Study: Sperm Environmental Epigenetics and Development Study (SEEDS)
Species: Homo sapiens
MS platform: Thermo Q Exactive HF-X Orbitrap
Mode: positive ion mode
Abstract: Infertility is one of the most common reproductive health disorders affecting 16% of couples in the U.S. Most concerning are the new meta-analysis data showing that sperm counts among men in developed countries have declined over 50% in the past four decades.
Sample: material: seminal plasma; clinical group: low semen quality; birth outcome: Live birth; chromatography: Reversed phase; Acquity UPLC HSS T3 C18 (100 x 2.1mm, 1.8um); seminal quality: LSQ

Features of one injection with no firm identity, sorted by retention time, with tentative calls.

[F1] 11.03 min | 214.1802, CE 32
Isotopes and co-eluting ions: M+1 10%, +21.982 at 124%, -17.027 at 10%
183.9124 : 100 | 95.0856 : 82 [C7H11+ (loss of C5H13NO2)] | 161.1325 : 58 [C12H17+ (loss of 2 H2O + NH3)] | 141.0008 : 49 | 179.1432 : 38 [C12H19O+ (loss of H2O + NH3)] | 158.0271 : 38 | 201.9230 : 35 | 81.0698 : 35 [C6H9+ (loss of C6H15NO2)] | 168.9247 : 21 | 109.1016 : 19 [C8H13+ (loss of C4H11NO2)] | 197.1538 : 17 [C12H21O2+ (loss of NH3)] | 203.9391 : 16 | 67.0544 : 16 [C5H7+ (loss of C7H17NO2)] | 69.0701 : 13 [C5H9+ (loss of C7H15NO2)]
Assignment: Composition C12H24NO2+; not identified further.

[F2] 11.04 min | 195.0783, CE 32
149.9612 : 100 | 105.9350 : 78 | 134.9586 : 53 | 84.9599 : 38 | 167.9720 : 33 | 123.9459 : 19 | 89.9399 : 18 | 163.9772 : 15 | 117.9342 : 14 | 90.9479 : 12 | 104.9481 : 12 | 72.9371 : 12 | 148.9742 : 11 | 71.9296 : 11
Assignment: Best ion formula, uncertain: C9H16KO2+. Another ion of the same compound would help confirm this. Some main peaks are unassigned, so the spectrum may be mixed. The spectrum may be mixed.

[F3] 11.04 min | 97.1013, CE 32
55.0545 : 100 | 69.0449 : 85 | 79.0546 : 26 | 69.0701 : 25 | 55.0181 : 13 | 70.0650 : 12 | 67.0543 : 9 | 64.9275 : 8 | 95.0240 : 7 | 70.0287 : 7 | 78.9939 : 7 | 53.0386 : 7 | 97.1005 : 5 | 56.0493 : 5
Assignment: Precursor loses C3H6 to 55.0545. By mass alone: 69.0701 C5H9+, 67.0543 C5H7+, 55.0545 C4H7+, 53.0386 C4H5+. The spectrum may be mixed.

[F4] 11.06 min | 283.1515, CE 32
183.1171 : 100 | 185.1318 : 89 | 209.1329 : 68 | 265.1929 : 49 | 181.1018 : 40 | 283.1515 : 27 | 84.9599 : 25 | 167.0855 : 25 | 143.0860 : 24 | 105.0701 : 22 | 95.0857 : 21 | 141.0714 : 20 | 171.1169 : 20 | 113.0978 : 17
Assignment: By mass alone: 171.1169 C13H15+, 143.0860 C11H11+, 105.0701 C8H9+, 95.0857 C7H11+. The spectrum may be mixed.

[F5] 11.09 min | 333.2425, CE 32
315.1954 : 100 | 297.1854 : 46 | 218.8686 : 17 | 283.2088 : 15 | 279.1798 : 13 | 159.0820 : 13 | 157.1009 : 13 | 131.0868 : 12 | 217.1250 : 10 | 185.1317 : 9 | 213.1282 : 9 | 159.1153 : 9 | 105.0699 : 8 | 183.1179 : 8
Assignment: Best ion formula, uncertain: C21H33O3+. Some main peaks are unassigned, so the spectrum may be mixed. The spectrum may be mixed.

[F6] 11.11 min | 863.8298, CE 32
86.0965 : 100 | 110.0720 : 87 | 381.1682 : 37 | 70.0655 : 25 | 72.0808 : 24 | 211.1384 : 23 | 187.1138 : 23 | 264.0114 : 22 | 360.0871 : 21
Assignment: By mass alone: 86.0965 C5H12N+, 72.0808 C4H10N+, 70.0655 C4H8N+. The spectrum may be mixed.

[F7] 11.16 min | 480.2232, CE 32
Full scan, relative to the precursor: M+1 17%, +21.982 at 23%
304.1913 : 100 [C18H26NO3+ (loss of C6H8O6)] | 86.0962 : 32 [C5H12N+] | 182.1548 : 14 [C11H20NO+] | 123.0450 : 11 [C7H7O2+] | 417.8566 : 8 | 219.9021 : 7
Assignment: Ion C24H34NO9+, likely [M+H]+ of C24H33NO9; structure open. This scan alone may not settle the call.

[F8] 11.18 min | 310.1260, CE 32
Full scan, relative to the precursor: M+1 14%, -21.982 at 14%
141.0159 : 100 [C4H6NaO4+ (loss of C9H15NO2)] | 263.1253 : 93 | 310.1270 : 62 [C13H21NNaO6+ precursor] | 123.1166 : 50 [C9H15+ (loss of C4H6NNaO6)] | 81.0702 : 14 [C6H9+] | 208.8833 : 11 | 263.8970 : 9
Assignment: Best ion formula, uncertain: C13H21NNaO6+.

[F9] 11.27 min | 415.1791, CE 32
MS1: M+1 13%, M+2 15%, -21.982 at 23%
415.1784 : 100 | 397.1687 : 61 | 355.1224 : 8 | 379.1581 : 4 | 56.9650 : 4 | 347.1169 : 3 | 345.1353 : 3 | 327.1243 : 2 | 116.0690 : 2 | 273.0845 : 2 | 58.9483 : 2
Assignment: Likely metal adduct ion.

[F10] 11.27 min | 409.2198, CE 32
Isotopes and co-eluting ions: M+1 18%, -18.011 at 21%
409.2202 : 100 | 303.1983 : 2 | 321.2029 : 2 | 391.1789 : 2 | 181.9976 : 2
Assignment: Best ion formula, uncertain: C20H34NaO7+. Another ion of the same compound would help confirm this.

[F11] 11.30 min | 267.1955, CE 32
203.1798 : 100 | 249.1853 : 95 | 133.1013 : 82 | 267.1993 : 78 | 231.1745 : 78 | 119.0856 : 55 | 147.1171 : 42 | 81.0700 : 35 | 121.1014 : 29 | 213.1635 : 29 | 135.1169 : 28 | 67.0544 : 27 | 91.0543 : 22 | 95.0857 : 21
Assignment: Precursor loses H2O to 249.1853, 2 H2O to 231.1745, CH2O2 + H2O to 203.1798. Candidate ion formulas, none certain: C16H27O3+ 0.98. If C16H27O3+: fragments: 249.1853 C16H25O2+, 231.1745 C16H23O+, 213.1635 C16H21+, 203.1798 C15H23+, 147.1171 C11H15+, 135.1169 C10H15+, 133.1013 C10H13+, 121.1014 C9H13+, 119.0856 C9H11+, 95.0857 C7H11+, 91.0543 C7H7+, 81.0700 C6H9+, 67.0544 C5H7+. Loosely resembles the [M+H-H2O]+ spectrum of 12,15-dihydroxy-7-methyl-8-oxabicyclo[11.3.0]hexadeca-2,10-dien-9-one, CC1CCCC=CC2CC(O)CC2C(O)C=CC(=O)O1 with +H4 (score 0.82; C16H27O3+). The spectrum may be mixed.

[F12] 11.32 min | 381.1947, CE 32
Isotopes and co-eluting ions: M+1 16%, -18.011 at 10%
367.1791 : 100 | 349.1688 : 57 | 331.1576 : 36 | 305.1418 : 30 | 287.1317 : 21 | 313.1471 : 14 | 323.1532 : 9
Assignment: Precursor loses CH4O to 349.1688. Candidate ion formulas, none certain: C17H33O7S+ 0.16.

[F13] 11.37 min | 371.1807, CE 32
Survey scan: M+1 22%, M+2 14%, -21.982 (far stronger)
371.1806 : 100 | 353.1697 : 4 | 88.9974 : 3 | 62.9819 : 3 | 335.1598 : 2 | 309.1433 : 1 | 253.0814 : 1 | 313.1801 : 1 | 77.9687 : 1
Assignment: Precursor loses H2O to 353.1697, 2 H2O to 335.1598.

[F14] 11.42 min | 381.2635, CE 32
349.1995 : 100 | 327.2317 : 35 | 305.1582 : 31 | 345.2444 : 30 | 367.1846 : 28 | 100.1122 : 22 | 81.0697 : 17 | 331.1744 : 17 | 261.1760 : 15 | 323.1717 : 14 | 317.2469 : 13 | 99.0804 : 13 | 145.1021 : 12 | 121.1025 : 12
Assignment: Best ion formula, uncertain: C22H37O5+. Some main peaks are unassigned, so the spectrum may be mixed. The spectrum may be mixed.

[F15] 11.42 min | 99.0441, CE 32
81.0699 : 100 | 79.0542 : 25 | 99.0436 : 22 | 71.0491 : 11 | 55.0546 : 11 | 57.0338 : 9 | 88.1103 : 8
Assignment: Best ion formula, uncertain: C5H7O2+. The call may need more than this one scan. The spectrum may be mixed.

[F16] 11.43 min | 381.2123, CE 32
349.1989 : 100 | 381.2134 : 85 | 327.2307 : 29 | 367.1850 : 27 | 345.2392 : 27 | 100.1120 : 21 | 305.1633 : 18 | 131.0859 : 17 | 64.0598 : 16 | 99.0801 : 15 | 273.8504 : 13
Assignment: By mass alone: 131.0859 C10H11+, 100.1120 C6H14N+. The spectrum may be mixed.

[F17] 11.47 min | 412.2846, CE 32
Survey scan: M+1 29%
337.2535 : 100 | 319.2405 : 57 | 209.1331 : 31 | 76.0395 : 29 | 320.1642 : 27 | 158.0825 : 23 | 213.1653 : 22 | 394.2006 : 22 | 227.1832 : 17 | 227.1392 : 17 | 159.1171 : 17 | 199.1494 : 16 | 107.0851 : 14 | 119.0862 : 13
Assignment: Precursor loses C2H5NO2 to 337.2535. By mass alone: 159.1171 C12H15+, 119.0862 C9H11+, 107.0851 C8H11+, 76.0395 C2H6NO2+.

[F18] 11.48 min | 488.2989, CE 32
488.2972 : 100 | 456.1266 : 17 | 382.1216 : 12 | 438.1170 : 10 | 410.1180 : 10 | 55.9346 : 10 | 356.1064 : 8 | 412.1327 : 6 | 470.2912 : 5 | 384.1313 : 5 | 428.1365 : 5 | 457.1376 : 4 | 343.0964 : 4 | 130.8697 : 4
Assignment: Best ion formula, uncertain: C26H43NNaO6+. Another ion of the same compound would help confirm this. The spectrum may be mixed.

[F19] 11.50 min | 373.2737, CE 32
355.2625 : 100 [C24H35O2+ (loss of H2O)] | 355.1794 : 40 | 337.2520 : 28 [C24H33O+ (loss of 2 H2O)] | 159.1161 : 19 [C12H15+]
Assignment: Composition C24H37O3+; not identified further. Likely class: Steroids and steroid derivatives. The spectrum may be mixed.
Candidates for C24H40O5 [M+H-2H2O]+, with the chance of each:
  30% Muricholic acid, CC(CCC(=O)O)C1CCC2C3C(O)C(O)C4CC(O)CCC4(C)C3CCC12C
  7% cholic acid, CC(CCC(=O)O)C1CCC2C3C(O)CC4CC(O)CCC4(C)C3CC(O)C12C
  63% none of these

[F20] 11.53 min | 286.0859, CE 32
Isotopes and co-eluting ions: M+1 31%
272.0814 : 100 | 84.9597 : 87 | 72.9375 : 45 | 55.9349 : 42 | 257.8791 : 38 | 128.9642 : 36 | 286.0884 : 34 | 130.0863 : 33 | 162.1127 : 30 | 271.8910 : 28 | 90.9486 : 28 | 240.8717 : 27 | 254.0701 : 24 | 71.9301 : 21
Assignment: By mass alone: 130.0863 C6H12NO2+.

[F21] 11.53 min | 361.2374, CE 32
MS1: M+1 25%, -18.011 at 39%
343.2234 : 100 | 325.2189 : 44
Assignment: Composition C22H33O4+; not identified further. This scan alone may not settle the call.

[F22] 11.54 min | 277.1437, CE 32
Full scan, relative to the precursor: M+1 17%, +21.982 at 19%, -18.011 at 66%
231.1383 : 100 [C15H19O2+ (loss of CH2O2)] | 259.1326 : 83 [C16H19O3+ (loss of H2O)] | 241.1221 : 37 [C16H17O2+ (loss of 2 H2O)] | 189.0911 : 27 [C12H13O2+ (loss of C4H8O2)] | 165.0912 : 26 [C10H13O2+ (loss of C6H8O2)] | 217.1221 : 25 [C14H17O2+ (loss of C2H4O2)] | 208.8835 : 24 | 203.1065 : 20 [C13H15O2+ (loss of C3H6O2)] | 215.1082 : 18 | 262.9290 : 16 | 226.0991 : 12 [C15H14O2+•] | 235.1704 : 12 | 72.9373 : 12 | 236.8787 : 12
Assignment: Ion C16H21O4+, likely [M+H]+ of C16H20O4; structure open.
Candidates, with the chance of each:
  21% CC1=C(C)C(=O)C(CCC2(C)CCC(=O)O2)=C(C)C1=O as [M+H]+
  16% CC(=CCC1=C(C)C(=O)C(C)=C(C)C1=O)CCC(=O)O as [M+H]+
  7% Tocopheronic acid, CC1=C(C)C(=O)C(CCC(C)(O)CCC(=O)O)=C(C)C1=O as [M+H-H2O]+
  56% none of these

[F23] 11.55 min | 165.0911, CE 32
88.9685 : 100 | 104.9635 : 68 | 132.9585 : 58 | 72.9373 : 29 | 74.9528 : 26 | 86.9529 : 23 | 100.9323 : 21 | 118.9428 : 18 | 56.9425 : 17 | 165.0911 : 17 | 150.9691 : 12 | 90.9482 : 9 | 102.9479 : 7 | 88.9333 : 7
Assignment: Likely inorganic or metal-containing ion. The spectrum may be mixed.

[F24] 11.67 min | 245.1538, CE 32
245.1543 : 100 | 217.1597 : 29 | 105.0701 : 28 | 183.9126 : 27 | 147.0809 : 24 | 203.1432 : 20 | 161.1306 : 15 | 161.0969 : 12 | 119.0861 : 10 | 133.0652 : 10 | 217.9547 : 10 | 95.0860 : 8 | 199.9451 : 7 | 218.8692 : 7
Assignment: Precursor loses CO to 217.1597, C2H2O to 203.1432. By mass alone: 119.0861 C9H11+, 105.0701 C8H9+, 95.0860 C7H11+. The spectrum may be mixed.

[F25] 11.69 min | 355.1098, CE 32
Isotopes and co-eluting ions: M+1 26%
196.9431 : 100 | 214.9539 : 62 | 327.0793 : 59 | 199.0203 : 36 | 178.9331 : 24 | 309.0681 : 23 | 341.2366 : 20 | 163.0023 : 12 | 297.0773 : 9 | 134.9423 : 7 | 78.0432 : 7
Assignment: Precursor loses C2H4 to 327.0793, C2H6O to 309.0681.

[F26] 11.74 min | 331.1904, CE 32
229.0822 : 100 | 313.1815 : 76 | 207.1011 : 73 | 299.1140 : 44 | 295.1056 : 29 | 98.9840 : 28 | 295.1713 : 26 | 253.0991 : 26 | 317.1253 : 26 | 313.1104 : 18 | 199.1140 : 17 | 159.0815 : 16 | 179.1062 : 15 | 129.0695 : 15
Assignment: Best ion formula, uncertain: C20H27O4+. The spectrum may be mixed.

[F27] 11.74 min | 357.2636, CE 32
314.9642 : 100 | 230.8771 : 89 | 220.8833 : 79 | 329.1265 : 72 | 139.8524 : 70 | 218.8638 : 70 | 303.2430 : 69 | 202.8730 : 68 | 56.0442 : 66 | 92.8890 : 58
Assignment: Best ion formula, uncertain: C20H37O5+. Another ion of the same compound would help confirm this. The spectrum may be mixed.

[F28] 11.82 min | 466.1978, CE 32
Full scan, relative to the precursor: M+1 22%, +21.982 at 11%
466.1983 : 100 [C25H28N3O6+ precursor] | 406.1758 : 14 [C23H24N3O4+ (loss of C2H4O2)] | 285.1224 : 11 | 163.0876 : 11 [C9H11N2O+] | 304.1184 : 10 [C16H18NO5+ (loss of C9H10N2O)] | 451.1725 : 6 [C24H25N3O6+•] | 331.1356 : 6 | 189.1034 : 4 [C11H13N2O+] | 140.0723 : 4 | 132.1008 : 4 | 94.0770 : 3
Assignment: Best ion formula, uncertain: C25H28N3O6+. The call may need more than this one scan.
Candidates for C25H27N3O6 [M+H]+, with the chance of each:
  11% Uroerythrin, C=CC1=C(C)C(=O)N=C1C=c1[nH]c(=Cc2[nH]c(O)c(C)c2CCC(=O)O)c(CCC(=O)O)c1C
  10% C=CC1=C(C)C(=Cc2[nH]c(C=C3NC(=O)C(C)=C3CCC(=O)O)c(CCC(=O)O)c2C)NC1=O
  79% none of these

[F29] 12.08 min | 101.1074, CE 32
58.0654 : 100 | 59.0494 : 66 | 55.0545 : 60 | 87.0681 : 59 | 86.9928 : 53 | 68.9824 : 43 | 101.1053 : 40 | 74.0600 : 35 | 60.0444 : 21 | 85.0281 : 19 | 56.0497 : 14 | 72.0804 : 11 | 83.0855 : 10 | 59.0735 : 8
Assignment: Composition C5H13N2+; not identified further. Another ion of the same compound would help confirm this. Some main peaks are unassigned, so the spectrum may be mixed. The spectrum may be mixed.
